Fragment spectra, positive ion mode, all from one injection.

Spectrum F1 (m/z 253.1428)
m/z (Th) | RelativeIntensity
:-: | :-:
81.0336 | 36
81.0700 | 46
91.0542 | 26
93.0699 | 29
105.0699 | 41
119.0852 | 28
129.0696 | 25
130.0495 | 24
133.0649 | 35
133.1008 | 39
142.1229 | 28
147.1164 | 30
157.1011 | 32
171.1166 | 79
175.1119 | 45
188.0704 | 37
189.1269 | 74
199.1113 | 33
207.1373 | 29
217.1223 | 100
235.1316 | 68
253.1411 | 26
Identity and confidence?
Precursor loses H2O to 235.1316, 2 H2O to 217.1223, 3 H2O to 199.1113, CH2O2 + H2O to 189.1269. By mass alone: 147.1164 C11H15+, 142.1229 C8H16NO+, 133.1008 C10H13+, 119.0852 C9H11+, 105.0699 C8H9+, 93.0699 C7H9+, 91.0542 C7H7+, 81.0700 C6H9+, 81.0336 C5H5O+. Possible markers: 91.0542 (benzyl or tropylium). No formula scored well. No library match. Retention time: 2.9 min.

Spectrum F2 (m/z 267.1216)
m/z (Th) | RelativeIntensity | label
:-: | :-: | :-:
59.0496 | 9 | C3H7O+
119.0859 | 5 | C9H11+
132.0443 | 26 | 
134.0963 | 32 | 
137.0596 | 8 | C8H9O2+
151.0756 | 12 | C9H11O2+
161.1073 | 10 | 
162.0913 | 16 | 
169.0867 | 7 | C9H13O3+ (C5H6O2 lost)
175.0754 | 6 | C11H11O2+ (C3H8O3 lost)
185.0960 | 5 | C13H13O+ (CH6O4 lost)
189.0908 | 5 | C12H13O2+ (C2H6O3 lost)
197.0807 | 100 | C10H13O4+ (C4H6O lost)
197.1284 | 6 | 
198.0847 | 6 | 
203.1057 | 7 | C13H15O2+ (CH2O2 + H2O lost)
207.1012 | 13 | C12H15O3+ (C2H4O2 lost)
231.1015 | 7 | C14H15O3+ (2 H2O lost)
235.0963 | 7 | C13H15O4+ (CH4O lost)
239.1400 | 7 | 
249.1108 | 6 | 
267.1183 | 15 | 
Annotation?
C14H19O5+; most likely C14H18O5 as [M+H]+. No structure assigned. Retention time: 2.9 min.
Ranked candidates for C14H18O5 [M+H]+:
  COC1=C(OC)C(=O)C(CCC(C)C=O)=C(C)C1=O (49%)
  other (51%)

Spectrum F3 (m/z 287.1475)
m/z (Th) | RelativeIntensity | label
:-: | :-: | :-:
61.0401 | 9 | 
85.0284 | 15 | C4H5O2+
87.0440 | 11 | C4H7O2+
93.0697 | 10 | C7H9+
95.0853 | 10 | C7H11+
101.0596 | 11 | C5H9O2+
119.0858 | 8 | C9H11+
121.0646 | 7 | C8H9O+
123.0802 | 7 | C8H11O+
129.0544 | 26 | C6H9O3+
145.1009 | 9 | C11H13+
169.1008 | 9 | 
187.1116 | 12 | 
191.1067 | 10 | C12H15O2+ (H9NaO4 lost)
205.1218 | 7 | 
207.1012 | 12 | 
215.1063 | 10 | 
215.1255 | 24 | C9H20NaO4+ (C3H4O2 lost)
233.1174 | 10 | 
235.1317 | 7 | 
251.1271 | 9 | 
287.1457 | 100 | C12H24NaO6+ precursor
Annotation?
C12H24NaO6+; most likely C12H24O6 as [M+Na]+. No structure assigned. This scan alone may not settle the call. Retention time: 2.9 min.
Ranked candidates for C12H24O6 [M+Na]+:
  3-[2-[2-(2-propoxyethoxy)ethoxy]ethoxy]propanoic acid, CCCOCCOCCOCCOCCC(=O)O (8%)
  2-hexoxy-6-(hydroxymethyl)oxane-3,4,5-triol, CCCCCCOC1OC(CO)C(O)C(O)C1O (3%)
  other (89%)

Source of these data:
Organism or sample type: Homo sapiens
Instrument: Q Exactive
Sample: method: C18 RP-UHPLC, positive mode, Q Exactive; clinical group: no diabetes, overweight; material: urine
Study: IIN - Seed Urine Data
Repository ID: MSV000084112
